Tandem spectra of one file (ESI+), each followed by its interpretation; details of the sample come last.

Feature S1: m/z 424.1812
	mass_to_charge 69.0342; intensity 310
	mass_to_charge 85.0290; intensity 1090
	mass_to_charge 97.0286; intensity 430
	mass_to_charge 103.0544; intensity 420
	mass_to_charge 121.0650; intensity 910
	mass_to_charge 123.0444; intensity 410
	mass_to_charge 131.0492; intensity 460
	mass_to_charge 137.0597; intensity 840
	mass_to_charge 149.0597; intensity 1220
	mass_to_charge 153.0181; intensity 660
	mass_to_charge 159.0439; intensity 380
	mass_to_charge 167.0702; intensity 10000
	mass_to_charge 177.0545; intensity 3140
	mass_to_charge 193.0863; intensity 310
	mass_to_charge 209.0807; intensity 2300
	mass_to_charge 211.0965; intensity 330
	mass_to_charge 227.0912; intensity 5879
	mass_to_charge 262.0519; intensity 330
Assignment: Tentatively COc1cc(C(O)C(CO)OC2OC(CO)C(O)C(O)C2O)cc(OC)c1O or a related isomer (C17H26O11, [M+NH4]+). Energy setting: 27.5.
Ranked candidates for C17H26O11 [M+NH4]+: COc1cc(C(O)C(O)CO)cc(OC)c1OC1OC(CO)C(O)C(O)C1O 15%; COc1cc(C(O)C(CO)OC2OC(CO)C(O)C(O)C2O)cc(OC)c1O 13%; COc1cc(C(OC2OC(CO)C(O)C(O)C2O)C(O)CO)cc(OC)c1O 12%; COc1cc(C(O)C(O)COC2OC(CO)C(O)C(O)C2O)cc(OC)c1O 3%; something else 57%
Peak assignments: 85.0290 = C4H5O2+; 97.0286 = C5H5O2+; 103.0544 = C8H7+; 121.0650 = C8H9O+; 123.0444 = C7H7O2+; 131.0492 = C9H7O+; 137.0597 = C8H9O2+; 149.0597 = C9H9O2+; 153.0181 = C7H5O4+; 167.0702 = C9H11O3+; 177.0545 = C10H9O3+; 209.0807 = C11H13O4+; 227.0912 = C11H15O5+ (C6H15NO6 lost)

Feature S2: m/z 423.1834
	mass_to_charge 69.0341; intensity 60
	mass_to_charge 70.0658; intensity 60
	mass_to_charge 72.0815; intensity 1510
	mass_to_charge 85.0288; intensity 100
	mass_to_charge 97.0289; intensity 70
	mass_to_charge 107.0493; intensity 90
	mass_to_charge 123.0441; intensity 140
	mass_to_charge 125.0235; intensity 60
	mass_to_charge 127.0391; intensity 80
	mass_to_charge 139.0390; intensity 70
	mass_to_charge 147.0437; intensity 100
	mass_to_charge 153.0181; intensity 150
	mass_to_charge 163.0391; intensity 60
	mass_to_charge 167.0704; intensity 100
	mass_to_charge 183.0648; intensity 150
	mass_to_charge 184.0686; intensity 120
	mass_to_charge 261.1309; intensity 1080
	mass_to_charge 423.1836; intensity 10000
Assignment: Precursor loses C6H10O5 to 261.1309. Small ions: 127.0391 C6H7O3+, 123.0441 C7H7O2+, 107.0493 C7H7O+, 85.0288 C4H5O2+. Energy setting: 27.5.

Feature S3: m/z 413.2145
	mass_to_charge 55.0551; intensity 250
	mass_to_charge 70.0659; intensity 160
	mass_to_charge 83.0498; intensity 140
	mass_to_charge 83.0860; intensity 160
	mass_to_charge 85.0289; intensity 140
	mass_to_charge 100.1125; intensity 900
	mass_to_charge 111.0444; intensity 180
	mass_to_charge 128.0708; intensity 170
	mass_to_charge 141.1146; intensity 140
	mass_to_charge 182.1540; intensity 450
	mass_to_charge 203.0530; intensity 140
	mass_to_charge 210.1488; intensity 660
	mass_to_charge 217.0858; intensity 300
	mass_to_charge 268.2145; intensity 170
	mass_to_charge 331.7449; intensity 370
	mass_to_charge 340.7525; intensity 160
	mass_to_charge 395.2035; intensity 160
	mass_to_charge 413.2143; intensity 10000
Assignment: Precursor loses H2O to 395.2035. Small ions: 128.0708 C6H10NO2+, 111.0444 C6H7O2+, 100.1125 C6H14N+, 85.0289 C4H5O2+, 83.0860 C6H11+, 83.0498 C5H7O+. Energy setting: 27.5.

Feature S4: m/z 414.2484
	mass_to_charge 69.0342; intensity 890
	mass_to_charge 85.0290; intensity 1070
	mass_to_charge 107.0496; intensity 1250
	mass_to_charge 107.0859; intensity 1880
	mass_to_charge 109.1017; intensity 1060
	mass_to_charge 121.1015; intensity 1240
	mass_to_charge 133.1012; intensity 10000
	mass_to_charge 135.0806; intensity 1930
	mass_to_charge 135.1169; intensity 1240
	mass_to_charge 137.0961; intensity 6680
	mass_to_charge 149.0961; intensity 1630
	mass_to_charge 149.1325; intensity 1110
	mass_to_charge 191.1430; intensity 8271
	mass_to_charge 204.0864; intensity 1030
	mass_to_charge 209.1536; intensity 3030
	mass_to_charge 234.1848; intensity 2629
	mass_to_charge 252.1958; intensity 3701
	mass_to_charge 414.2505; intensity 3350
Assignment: Likely formula C21H35NO7 ([M+H]+, ion C21H36NO7+). Energy setting: 27.5.
Peak assignments: 69.0342 = C4H5O+; 85.0290 = C4H5O2+; 107.0496 = C7H7O+; 107.0859 = C8H11+; 109.1017 = C8H13+; 121.1015 = C9H13+; 133.1012 = C10H13+; 135.0806 = C9H11O+; 135.1169 = C10H15+; 137.0961 = C9H13O+; 149.0961 = C10H13O+; 149.1325 = C11H17+; 191.1430 = C13H19O+; 204.0864 = C8H14NO5+; 209.1536 = C13H21O2+; 234.1848 = C15H24NO+ (C6H12O6 lost); 252.1958 = C15H26NO2+ (C6H10O5 lost); 414.2505 = C21H36NO7+ (precursor)

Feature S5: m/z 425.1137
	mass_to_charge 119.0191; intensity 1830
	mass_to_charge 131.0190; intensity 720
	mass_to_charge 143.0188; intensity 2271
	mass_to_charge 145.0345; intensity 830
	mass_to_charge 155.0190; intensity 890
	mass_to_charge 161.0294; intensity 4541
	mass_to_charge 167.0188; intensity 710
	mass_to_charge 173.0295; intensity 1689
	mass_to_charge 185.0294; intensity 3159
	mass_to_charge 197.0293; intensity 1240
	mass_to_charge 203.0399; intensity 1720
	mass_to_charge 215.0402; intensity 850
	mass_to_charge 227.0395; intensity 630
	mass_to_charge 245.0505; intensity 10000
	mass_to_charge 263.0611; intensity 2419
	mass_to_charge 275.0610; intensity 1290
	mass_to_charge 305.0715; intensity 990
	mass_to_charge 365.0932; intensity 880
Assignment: Precursor loses C6H10O5 to 263.0611, C6H12O6 to 245.0505. Energy setting: 27.5.

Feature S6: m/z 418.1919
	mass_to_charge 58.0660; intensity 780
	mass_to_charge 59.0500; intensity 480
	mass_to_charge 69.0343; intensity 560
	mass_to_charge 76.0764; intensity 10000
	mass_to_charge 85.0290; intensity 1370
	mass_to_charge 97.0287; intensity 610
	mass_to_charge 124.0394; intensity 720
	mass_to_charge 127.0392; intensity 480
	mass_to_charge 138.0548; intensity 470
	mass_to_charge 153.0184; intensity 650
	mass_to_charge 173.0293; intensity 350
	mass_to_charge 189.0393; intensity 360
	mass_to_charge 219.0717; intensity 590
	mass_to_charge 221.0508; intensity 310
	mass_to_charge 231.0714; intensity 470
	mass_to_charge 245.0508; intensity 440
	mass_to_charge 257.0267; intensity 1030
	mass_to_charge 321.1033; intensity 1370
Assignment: Small ions: 124.0394 C6H6NO2+, 97.0287 C5H5O2+, 85.0290 C4H5O2+. Energy setting: 27.5.

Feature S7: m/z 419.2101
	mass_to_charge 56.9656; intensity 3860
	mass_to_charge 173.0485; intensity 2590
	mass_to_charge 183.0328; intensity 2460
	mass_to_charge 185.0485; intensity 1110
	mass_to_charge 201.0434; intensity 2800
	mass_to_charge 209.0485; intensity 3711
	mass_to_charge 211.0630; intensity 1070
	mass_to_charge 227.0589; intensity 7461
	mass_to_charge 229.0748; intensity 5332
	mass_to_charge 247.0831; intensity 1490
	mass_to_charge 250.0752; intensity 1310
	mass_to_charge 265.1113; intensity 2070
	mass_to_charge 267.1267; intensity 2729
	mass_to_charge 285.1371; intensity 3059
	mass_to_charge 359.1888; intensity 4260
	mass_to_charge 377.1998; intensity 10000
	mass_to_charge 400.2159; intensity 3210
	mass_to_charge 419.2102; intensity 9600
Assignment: Precursor loses C2H2O to 377.1998, C2H4O2 to 359.1888. Formula candidates: C21H28FN4O4+ 0.73. Top candidate: [M+H]+ of C21H27FN4O4. Assuming C21H28FN4O4+: assigned ions: 359.1888 C19H24FN4O2+, 211.0630 C8H8FN4O2+. Energy setting: 27.5.

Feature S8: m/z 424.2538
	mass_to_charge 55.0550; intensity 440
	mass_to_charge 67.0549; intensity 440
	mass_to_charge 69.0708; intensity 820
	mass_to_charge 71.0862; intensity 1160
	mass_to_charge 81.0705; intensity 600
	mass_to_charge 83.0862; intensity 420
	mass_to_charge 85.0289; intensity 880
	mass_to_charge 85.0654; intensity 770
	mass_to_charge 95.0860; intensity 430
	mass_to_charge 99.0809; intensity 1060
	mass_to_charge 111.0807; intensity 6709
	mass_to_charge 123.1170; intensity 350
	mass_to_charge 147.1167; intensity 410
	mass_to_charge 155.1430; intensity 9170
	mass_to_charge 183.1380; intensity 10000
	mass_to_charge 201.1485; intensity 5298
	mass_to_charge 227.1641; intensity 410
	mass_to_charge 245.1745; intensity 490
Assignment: Likely formula C19H34O9 ([M+NH4]+, ion C19H38NO9+). Energy setting: 27.5.
Peak assignments: 55.0550 = C4H7+; 67.0549 = C5H7+; 69.0708 = C5H9+; 71.0862 = C5H11+; 81.0705 = C6H9+; 83.0862 = C6H11+; 85.0289 = C4H5O2+; 85.0654 = C5H9O+; 95.0860 = C7H11+; 99.0809 = C6H11O+; 111.0807 = C7H11O+; 147.1167 = C11H15+; 155.1430 = C10H19O+; 183.1380 = C11H19O2+; 201.1485 = C11H21O3+; 227.1641 = C13H23O3+ (C6H15NO6 lost); 245.1745 = C13H25O4+ (C6H13NO5 lost)

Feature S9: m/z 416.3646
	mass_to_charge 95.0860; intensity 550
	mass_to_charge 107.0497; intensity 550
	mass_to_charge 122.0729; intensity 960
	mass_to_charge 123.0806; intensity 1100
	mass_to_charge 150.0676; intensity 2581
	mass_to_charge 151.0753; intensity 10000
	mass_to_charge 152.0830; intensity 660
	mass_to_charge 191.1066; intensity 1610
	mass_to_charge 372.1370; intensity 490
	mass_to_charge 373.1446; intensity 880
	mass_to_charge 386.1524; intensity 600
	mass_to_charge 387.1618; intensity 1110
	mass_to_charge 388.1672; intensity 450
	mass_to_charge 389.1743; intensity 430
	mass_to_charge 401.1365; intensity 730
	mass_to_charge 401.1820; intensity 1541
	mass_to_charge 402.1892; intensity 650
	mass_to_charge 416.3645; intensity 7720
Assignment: Small ions: 123.0806 C8H11O+, 107.0497 C7H7O+, 95.0860 C7H11+. Energy setting: 27.5.

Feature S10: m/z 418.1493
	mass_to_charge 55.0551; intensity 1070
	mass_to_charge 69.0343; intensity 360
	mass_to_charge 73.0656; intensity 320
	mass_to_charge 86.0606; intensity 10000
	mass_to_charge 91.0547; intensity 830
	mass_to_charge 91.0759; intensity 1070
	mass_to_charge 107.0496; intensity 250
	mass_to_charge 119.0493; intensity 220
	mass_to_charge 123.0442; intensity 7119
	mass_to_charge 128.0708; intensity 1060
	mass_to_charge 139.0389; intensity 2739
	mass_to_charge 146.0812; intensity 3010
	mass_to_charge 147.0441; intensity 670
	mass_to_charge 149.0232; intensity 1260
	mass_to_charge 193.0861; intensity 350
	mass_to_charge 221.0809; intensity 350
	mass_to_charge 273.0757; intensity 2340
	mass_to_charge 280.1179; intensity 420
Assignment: Ion formula probably C21H24NO8+. Energy setting: 27.5.
Peak assignments: 55.0551 = C4H7+; 86.0606 = C4H8NO+; 91.0547 = C7H7+; 91.0759 = C4H11O2+; 123.0442 = C7H7O2+; 128.0708 = C6H10NO2+; 139.0389 = C7H7O3+; 146.0812 = C6H12NO3+; 147.0441 = C9H7O2+; 149.0232 = C8H5O3+; 273.0757 = C15H13O5+ (C6H11NO3 lost); 280.1179 = C14H18NO5+ (C7H6O3 lost)

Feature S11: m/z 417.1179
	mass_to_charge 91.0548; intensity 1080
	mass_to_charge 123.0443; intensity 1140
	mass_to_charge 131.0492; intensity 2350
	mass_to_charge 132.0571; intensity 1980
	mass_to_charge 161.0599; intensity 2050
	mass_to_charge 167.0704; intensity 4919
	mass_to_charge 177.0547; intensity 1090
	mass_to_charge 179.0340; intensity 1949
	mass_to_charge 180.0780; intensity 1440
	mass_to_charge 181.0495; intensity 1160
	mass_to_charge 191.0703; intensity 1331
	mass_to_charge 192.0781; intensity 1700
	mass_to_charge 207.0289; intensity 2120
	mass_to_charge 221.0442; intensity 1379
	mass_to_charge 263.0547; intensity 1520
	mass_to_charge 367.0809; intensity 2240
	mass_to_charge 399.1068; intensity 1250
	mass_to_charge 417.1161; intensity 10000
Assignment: Tentatively Cleomiscosin C, COc1cc(C2Oc3c(OC)cc4ccc(=O)oc4c3OC2CO)cc(OC)c1O or a related isomer (C21H20O9, [M+H]+). Likely class: Coumarinolignans. Energy setting: 27.5.
Ranked candidates for C21H20O9 [M+H]+: Cleomiscosin C, COc1cc(C2Oc3c(OC)cc4ccc(=O)oc4c3OC2CO)cc(OC)c1O 43%; Clemiscosin D, COc1cc(C2Oc3c(c(OC)cc4ccc(=O)oc34)OC2CO)cc(OC)c1O 20%; COc1cc2ccc(=O)oc2c2c1OC(CO)C(c1ccc(O)c(OC)c1OC)O2 3%; something else 34%
Peak assignments: 91.0548 = C7H7+; 123.0443 = C7H7O2+; 131.0492 = C9H7O+; 132.0571 = C9H8O+•; 161.0599 = C10H9O2+; 167.0704 = C9H11O3+; 177.0547 = C10H9O3+; 179.0340 = C9H7O4+; 180.0780 = C10H12O3+•; 181.0495 = C9H9O4+; 191.0703 = C11H11O3+; 192.0781 = C11H12O3+•; 207.0289 = C10H7O5+; 221.0442 = C11H9O5+ (C10H12O4 lost); 263.0547 = C13H11O6+ (C8H10O3 lost); 367.0809 = C20H15O7+ (CH6O2 lost); 399.1068 = C21H19O8+ (H2O lost); 417.1161 = C21H21O9+ (precursor)

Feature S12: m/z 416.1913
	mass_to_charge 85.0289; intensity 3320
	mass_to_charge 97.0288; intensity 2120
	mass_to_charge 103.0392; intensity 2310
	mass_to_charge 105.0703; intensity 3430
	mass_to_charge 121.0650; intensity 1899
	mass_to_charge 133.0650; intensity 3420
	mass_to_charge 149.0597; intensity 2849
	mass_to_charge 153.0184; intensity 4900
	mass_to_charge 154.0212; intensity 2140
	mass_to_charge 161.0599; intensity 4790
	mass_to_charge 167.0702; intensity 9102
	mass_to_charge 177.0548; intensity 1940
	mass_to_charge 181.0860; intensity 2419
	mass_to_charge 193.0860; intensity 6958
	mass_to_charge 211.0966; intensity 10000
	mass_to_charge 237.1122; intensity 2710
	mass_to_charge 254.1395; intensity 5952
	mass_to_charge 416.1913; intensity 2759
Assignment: Ion formula probably C19H30NO9+. Energy setting: 27.5.
Peak assignments: 85.0289 = C4H5O2+; 97.0288 = C5H5O2+; 103.0392 = C4H7O3+; 105.0703 = C8H9+; 121.0650 = C8H9O+; 133.0650 = C9H9O+; 149.0597 = C9H9O2+; 153.0184 = C7H5O4+; 161.0599 = C10H9O2+; 167.0702 = C9H11O3+; 177.0548 = C10H9O3+; 181.0860 = C10H13O3+; 193.0860 = C11H13O3+; 211.0966 = C11H15O4+; 237.1122 = C13H17O4+ (C6H13NO5 lost); 254.1395 = C13H20NO4+ (C6H10O5 lost); 416.1913 = C19H30NO9+ (precursor)

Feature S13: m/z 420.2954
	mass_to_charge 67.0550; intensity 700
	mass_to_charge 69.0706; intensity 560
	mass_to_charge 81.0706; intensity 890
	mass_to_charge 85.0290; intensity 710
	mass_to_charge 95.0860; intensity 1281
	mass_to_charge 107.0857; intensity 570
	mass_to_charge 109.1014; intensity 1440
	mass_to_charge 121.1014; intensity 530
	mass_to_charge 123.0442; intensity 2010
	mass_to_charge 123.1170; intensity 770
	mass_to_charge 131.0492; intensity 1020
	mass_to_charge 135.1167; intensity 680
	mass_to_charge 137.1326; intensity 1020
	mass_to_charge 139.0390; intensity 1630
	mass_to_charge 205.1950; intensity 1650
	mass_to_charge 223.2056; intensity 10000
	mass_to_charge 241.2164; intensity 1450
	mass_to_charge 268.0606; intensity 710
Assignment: Likely formula C21H38O7 ([M+NH4]+, ion C21H42NO7+). Energy setting: 27.5.
Peak assignments: 67.0550 = C5H7+; 69.0706 = C5H9+; 81.0706 = C6H9+; 85.0290 = C4H5O2+; 95.0860 = C7H11+; 107.0857 = C8H11+; 109.1014 = C8H13+; 121.1014 = C9H13+; 123.0442 = C7H7O2+; 123.1170 = C9H15+; 131.0492 = C9H7O+; 135.1167 = C10H15+; 137.1326 = C10H17+; 139.0390 = C7H7O3+; 205.1950 = C15H25+; 223.2056 = C15H27O+ (C6H15NO6 lost); 241.2164 = C15H29O2+ (C6H13NO5 lost)

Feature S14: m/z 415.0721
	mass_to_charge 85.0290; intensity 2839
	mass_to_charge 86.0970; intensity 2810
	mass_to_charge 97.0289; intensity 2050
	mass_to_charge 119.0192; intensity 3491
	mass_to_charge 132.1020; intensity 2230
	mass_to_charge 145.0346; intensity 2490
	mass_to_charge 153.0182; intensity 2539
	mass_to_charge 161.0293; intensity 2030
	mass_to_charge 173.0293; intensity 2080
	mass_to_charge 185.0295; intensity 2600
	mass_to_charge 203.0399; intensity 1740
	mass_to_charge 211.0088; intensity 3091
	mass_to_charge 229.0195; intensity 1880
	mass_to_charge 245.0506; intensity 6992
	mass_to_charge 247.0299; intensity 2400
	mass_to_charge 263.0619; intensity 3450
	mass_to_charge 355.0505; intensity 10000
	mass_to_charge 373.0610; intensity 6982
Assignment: Precursor loses C2H2O to 373.0610, C2H4O2 to 355.0505. Small ions: 132.1020 C6H14NO2+, 97.0289 C5H5O2+, 86.0970 C5H12N+, 85.0290 C4H5O2+. Often a marker: 86.0970 (leucine or isoleucine immonium); isomers are possible. Formula candidates: C21H16N2NaO4S+ 0.11. Energy setting: 27.5.

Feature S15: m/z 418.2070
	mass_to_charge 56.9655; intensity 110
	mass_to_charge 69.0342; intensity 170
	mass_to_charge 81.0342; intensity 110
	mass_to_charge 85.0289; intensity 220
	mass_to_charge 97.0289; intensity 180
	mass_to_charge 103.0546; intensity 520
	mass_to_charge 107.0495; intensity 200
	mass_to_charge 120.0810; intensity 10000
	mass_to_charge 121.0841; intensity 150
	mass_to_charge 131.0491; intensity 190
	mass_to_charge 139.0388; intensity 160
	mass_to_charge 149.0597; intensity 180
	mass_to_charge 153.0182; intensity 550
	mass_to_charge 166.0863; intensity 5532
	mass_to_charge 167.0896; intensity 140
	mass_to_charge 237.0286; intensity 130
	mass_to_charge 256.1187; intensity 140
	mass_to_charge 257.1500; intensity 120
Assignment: Formula candidates: C19H32NO9+ 0.83. Top candidate: [M+NH4]+ of C19H28O9. Assuming C19H32NO9+: fragment formulas: 166.0863 C9H12NO2+, 153.0182 C7H5O4+, 103.0546 C8H7+. Energy setting: 27.5.

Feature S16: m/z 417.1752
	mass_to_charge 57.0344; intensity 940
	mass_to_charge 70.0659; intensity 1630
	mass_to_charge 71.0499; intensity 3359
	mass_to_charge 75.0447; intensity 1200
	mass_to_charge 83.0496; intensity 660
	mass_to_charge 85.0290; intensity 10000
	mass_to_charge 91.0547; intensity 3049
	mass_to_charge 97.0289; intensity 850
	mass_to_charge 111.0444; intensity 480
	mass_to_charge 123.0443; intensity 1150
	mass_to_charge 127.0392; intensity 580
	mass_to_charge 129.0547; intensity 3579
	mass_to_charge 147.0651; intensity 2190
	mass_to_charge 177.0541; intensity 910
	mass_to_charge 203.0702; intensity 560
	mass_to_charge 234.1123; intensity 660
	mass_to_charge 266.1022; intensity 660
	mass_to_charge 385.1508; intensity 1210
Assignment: Small ions: 129.0547 C6H9O3+, 127.0392 C6H7O3+, 123.0443 C7H7O2+, 97.0289 C5H5O2+, 91.0547 C7H7+, 85.0290 C4H5O2+, 83.0496 C5H7O+, 75.0447 C3H7O2+. Often a marker: 91.0547 (benzyl or tropylium); isomers are possible. Energy setting: 27.5.

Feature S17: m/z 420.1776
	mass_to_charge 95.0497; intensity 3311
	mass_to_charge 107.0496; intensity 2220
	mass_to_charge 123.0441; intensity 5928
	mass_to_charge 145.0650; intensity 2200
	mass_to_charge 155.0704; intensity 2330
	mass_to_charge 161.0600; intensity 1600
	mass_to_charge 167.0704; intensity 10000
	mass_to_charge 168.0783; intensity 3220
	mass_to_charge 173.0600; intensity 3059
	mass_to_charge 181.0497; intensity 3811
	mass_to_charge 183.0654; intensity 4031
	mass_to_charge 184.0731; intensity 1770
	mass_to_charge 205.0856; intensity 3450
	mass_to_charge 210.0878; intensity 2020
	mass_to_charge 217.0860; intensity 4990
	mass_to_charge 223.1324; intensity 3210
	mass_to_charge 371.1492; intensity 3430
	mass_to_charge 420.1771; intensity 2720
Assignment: Small ions: 155.0704 C8H11O3+, 123.0441 C7H7O2+, 107.0496 C7H7O+, 95.0497 C6H7O+. Formula candidates: C20H26N3O7+ 0.12. Energy setting: 27.5.

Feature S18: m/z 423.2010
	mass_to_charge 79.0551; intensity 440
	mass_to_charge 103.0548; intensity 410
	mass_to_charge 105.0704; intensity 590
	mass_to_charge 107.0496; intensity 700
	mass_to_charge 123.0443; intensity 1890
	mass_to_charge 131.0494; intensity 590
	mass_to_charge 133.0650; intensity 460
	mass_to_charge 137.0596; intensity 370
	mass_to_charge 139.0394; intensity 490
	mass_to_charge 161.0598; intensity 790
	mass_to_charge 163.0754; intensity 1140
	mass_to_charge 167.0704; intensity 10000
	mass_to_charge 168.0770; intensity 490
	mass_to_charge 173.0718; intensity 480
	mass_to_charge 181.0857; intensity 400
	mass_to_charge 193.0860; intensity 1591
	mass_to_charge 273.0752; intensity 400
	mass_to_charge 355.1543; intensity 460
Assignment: [M+H]+ of C22H30O8; best candidate, uncertain: 5,5'-Dimethoxysecoisolariciresinol, COc1cc(CC(CO)C(CO)Cc2cc(OC)c(O)c(OC)c2)cc(OC)c1O. Likely class: Dibenzylbutane lignans. Energy setting: 27.5.
Ranked candidates for C22H30O8 [M+H]+: 5,5'-Dimethoxysecoisolariciresinol, COc1cc(CC(CO)C(CO)Cc2cc(OC)c(O)c(OC)c2)cc(OC)c1O 53%; COc1cc(CC(O)C(O)CC(O)CCc2cc(OC)c(O)c(OC)c2)ccc1O 4%; something else 43%
Peak assignments: 79.0551 = C6H7+; 103.0548 = C8H7+; 105.0704 = C8H9+; 107.0496 = C7H7O+; 123.0443 = C7H7O2+; 131.0494 = C9H7O+; 133.0650 = C9H9O+; 139.0394 = C7H7O3+; 161.0598 = C10H9O2+; 163.0754 = C10H11O2+; 167.0704 = C9H11O3+; 181.0857 = C10H13O3+; 193.0860 = C11H13O3+; 355.1543 = C21H23O5+ (CH8O3 lost)

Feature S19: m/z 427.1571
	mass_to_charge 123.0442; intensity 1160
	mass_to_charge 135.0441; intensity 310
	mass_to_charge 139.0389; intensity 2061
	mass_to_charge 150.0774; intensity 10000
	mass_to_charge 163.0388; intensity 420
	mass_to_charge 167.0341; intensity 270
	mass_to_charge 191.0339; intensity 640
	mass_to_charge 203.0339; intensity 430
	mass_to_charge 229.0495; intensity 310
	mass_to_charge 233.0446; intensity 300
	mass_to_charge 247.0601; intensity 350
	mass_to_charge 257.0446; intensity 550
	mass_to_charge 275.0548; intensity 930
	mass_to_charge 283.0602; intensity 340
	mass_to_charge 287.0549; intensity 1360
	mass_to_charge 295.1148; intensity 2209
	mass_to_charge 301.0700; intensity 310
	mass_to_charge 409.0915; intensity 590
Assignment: [M+H]+ of C16H22N6O8; best candidate, uncertain: CC(O)C(NC(=O)N(C)c1ncnc2c1ncn2C1OC(CO)C(O)C1O)C(=O)O. Likely class: Purine nucleosides. Energy setting: 27.5.
Ranked candidates for C16H22N6O8 [M+H]+: CC(O)C(NC(=O)N(C)c1ncnc2c1ncn2C1OC(CO)C(O)C1O)C(=O)O 54%; something else 46%
Peak assignments: 123.0442 = C7H7O2+; 139.0389 = C7H7O3+; 150.0774 = C6H8N5+; 163.0388 = C9H7O3+; 191.0339 = C10H7O4+; 203.0339 = C11H7O4+; 295.1148 = C11H15N6O4+ (C5H8O4 lost)

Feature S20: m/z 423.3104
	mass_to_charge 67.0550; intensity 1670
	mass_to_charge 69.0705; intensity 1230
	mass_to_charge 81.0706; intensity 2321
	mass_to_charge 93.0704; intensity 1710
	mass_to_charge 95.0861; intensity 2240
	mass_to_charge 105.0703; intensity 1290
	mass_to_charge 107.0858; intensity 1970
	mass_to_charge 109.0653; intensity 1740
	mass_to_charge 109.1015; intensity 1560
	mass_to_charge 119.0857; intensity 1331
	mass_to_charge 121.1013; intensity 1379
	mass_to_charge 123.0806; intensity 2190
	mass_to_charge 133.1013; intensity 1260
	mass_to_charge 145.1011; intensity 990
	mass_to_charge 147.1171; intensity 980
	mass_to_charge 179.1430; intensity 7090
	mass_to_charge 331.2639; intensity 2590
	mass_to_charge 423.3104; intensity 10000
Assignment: Likely formula C25H42O5 ([M+H]+, ion C25H43O5+). Energy setting: 27.5.
Ranked candidates for C25H42O5 [M+H]+: CCCCCc1oc(C=CCCCCCCCCC(=O)OCC(O)CO)c(C)c1C (in silico) 16%; something else 84%
Peak assignments: 67.0550 = C5H7+; 69.0705 = C5H9+; 81.0706 = C6H9+; 93.0704 = C7H9+; 95.0861 = C7H11+; 105.0703 = C8H9+; 107.0858 = C8H11+; 109.0653 = C7H9O+; 109.1015 = C8H13+; 119.0857 = C9H11+; 121.1013 = C9H13+; 123.0806 = C8H11O+; 133.1013 = C10H13+; 145.1011 = C11H13+; 147.1171 = C11H15+; 179.1430 = C12H19O+; 331.2639 = C22H35O2+ (C3H8O3 lost); 423.3104 = C25H43O5+ (precursor)

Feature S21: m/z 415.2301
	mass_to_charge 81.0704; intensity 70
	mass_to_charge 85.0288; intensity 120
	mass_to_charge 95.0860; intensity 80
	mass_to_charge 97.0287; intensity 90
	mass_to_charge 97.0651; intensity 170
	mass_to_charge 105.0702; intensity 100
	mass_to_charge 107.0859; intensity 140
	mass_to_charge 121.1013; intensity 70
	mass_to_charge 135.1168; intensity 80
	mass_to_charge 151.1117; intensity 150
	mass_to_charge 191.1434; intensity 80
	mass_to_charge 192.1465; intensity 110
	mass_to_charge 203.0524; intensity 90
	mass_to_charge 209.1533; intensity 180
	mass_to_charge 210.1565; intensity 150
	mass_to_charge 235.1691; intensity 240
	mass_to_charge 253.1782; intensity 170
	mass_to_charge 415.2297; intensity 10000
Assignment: Precursor loses C6H10O5 to 253.1782. Small ions: 151.1117 C10H15O+, 135.1168 C10H15+, 121.1013 C9H13+, 107.0859 C8H11+, 105.0702 C8H9+, 97.0651 C6H9O+, 97.0287 C5H5O2+, 95.0860 C7H11+, 85.0288 C4H5O2+, 81.0704 C6H9+. Energy setting: 27.5.

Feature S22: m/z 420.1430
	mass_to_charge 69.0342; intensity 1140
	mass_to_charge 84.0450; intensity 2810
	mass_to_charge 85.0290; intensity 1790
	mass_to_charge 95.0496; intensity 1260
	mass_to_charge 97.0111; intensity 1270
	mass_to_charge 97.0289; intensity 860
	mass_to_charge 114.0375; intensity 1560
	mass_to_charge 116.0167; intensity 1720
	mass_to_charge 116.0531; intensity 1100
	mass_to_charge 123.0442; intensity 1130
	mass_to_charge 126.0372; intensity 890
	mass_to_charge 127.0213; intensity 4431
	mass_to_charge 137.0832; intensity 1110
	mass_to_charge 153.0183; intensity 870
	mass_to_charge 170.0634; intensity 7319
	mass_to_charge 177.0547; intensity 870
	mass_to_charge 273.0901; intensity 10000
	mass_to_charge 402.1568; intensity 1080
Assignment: Small ions: 123.0442 C7H7O2+, 97.0289 C5H5O2+, 95.0496 C6H7O+, 85.0290 C4H5O2+, 84.0450 C4H6NO+. Often a marker: 84.0450 (glutamate or glutamine fragment); isomers are possible. Formula candidates: C16H26N3O8S+ 0.42. Energy setting: 27.5.

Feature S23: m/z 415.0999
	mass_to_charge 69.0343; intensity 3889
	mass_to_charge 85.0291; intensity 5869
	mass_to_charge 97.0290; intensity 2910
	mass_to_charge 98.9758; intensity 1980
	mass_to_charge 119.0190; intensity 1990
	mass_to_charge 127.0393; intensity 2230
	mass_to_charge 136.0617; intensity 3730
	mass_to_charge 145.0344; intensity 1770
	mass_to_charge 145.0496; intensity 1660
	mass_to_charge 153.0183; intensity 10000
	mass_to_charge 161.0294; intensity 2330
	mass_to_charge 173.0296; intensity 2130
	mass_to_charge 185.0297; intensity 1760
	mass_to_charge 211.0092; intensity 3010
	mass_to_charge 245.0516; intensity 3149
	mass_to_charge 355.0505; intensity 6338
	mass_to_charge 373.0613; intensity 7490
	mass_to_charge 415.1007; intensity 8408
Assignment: Small ions: 145.0496 C6H9O4+, 136.0617 C5H6N5+, 127.0393 C6H7O3+, 97.0290 C5H5O2+, 85.0291 C4H5O2+. Often a marker: 136.0617 (protonated adenine); isomers are possible. Energy setting: 27.5.

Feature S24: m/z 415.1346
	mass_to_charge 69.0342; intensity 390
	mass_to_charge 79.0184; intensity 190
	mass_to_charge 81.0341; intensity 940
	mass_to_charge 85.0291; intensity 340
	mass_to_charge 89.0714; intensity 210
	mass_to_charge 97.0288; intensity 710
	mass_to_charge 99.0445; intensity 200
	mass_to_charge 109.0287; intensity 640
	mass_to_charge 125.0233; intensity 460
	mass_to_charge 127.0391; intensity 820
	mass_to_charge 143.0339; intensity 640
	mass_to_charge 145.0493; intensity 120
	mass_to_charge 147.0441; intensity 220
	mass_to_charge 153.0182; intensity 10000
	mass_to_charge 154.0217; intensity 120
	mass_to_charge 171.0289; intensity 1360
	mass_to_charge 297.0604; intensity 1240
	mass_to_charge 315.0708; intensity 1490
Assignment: Ion formula probably C17H23N2O10+. Energy setting: 27.5.
Peak assignments: 81.0341 = C5H5O+; 97.0288 = C5H5O2+; 109.0287 = C6H5O2+; 125.0233 = C6H5O3+; 127.0391 = C6H7O3+; 143.0339 = C6H7O4+; 153.0182 = C7H5O4+; 171.0289 = C7H7O5+; 297.0604 = C13H13O8+ (C4H10N2O2 lost); 315.0708 = C13H15O9+ (C4H8N2O lost)

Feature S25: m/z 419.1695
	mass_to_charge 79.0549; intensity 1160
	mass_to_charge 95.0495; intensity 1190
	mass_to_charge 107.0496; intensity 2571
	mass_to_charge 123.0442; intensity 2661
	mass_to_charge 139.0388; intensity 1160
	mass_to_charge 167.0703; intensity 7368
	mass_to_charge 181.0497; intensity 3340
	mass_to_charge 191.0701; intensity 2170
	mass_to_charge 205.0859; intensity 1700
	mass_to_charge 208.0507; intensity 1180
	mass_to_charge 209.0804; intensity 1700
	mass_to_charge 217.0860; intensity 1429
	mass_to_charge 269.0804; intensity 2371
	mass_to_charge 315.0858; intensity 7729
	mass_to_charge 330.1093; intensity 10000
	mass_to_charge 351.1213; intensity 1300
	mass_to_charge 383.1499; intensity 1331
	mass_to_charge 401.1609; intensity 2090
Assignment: [M+H]+ of C22H26O8; probably syringaresinol, COc1cc(C2OCC3C(c4cc(OC)c(O)c(OC)c4)OCC23)cc(OC)c1O or a near isomer. Energy setting: 27.5.
Ranked candidates for C22H26O8 [M+H]+: syringaresinol, COc1cc(C2OCC3C(c4cc(OC)c(O)c(OC)c4)OCC23)cc(OC)c1O 48%; something else 52%
Peak assignments: 79.0549 = C6H7+; 95.0495 = C6H7O+; 107.0496 = C7H7O+; 123.0442 = C7H7O2+; 139.0388 = C7H7O3+; 167.0703 = C9H11O3+; 181.0497 = C9H9O4+; 191.0701 = C11H11O3+; 205.0859 = C12H13O3+; 209.0804 = C11H13O4+; 217.0860 = C13H13O3+; 269.0804 = C16H13O4+ (C6H14O4 lost); 315.0858 = C17H15O6+ (C5H12O2 lost); 330.1093 = C18H18O6+•; 383.1499 = C22H23O6+ (2 H2O lost); 401.1609 = C22H25O7+ (H2O lost)

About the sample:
Study organism: Vernicia fordii
Mass spectrometer: Q Exactive
Data set: Reference metabolome of Vernicia fordii, several tissues, redundant spectra removed
